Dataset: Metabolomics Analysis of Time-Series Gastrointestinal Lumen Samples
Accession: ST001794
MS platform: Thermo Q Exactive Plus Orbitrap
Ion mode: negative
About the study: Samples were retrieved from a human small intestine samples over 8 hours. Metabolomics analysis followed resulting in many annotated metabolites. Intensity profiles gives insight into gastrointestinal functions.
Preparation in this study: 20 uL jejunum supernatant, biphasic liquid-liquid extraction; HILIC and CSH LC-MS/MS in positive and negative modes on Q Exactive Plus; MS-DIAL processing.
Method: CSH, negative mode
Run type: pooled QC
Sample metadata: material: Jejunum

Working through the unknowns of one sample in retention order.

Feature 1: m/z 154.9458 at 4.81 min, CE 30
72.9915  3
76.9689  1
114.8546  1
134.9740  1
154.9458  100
Reads as inorganic or metal-containing ion.

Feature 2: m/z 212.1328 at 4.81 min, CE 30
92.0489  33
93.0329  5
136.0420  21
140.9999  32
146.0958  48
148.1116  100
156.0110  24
Unassigned. The spectrum may be mixed.

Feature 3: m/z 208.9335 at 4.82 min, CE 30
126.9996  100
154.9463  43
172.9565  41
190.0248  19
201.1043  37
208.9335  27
Tentative composition C7H4Cl3O-. This scan alone may not settle the call.

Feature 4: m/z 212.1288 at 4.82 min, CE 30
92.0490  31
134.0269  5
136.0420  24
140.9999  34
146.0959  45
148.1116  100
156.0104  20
Losses from the precursor: CH2O2 + H2O to 148.1116. The spectrum may be mixed.

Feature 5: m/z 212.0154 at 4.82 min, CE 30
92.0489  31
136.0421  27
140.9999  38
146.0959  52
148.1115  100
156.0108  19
Not annotated. The spectrum may be mixed.

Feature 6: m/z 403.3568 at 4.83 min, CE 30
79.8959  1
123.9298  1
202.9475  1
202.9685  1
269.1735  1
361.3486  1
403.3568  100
Composition C27H47O2-; not identified further. This scan alone may not settle the call.

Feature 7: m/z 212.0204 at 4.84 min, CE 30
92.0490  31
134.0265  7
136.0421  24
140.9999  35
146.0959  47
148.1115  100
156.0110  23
Not annotated.

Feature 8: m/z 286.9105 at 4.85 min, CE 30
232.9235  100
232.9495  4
Reads as inorganic or metal-containing ion. This scan alone may not settle the call.

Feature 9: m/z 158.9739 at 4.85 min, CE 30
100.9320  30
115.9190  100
Reads as inorganic or metal-containing ion.

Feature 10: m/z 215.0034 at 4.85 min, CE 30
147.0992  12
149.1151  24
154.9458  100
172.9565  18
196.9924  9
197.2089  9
Formula candidates: C10H9Cl2O-, score 0.48; C8H8ClN2OS-, score 0.31. The spectrum may be mixed.

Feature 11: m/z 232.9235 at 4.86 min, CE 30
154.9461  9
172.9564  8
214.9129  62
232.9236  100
Reads as inorganic or metal-containing ion.

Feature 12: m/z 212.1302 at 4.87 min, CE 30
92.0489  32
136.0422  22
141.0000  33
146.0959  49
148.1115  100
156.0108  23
Unassigned. The spectrum may be mixed.

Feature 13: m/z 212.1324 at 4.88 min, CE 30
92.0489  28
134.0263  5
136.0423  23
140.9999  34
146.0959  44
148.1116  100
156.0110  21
No annotation. The spectrum may be mixed.

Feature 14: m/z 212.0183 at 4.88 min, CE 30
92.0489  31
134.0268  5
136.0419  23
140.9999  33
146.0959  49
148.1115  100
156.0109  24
Unassigned. The spectrum may be mixed.

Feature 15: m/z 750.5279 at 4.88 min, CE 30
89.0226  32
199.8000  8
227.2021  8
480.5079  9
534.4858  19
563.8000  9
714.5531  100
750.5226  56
Tentative composition C40H77ClNO9-. This scan alone may not settle the call.

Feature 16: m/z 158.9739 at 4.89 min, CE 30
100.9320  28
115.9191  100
Reads as inorganic or metal-containing ion.

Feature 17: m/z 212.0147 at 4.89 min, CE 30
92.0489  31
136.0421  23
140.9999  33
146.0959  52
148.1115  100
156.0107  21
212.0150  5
No annotation. The spectrum may be mixed.

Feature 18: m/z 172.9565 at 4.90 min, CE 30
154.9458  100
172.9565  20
Tentative composition C7H3Cl2O-. May be an in-source fragment.

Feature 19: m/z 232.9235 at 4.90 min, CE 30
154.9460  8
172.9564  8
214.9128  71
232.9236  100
Reads as inorganic or metal-containing ion.
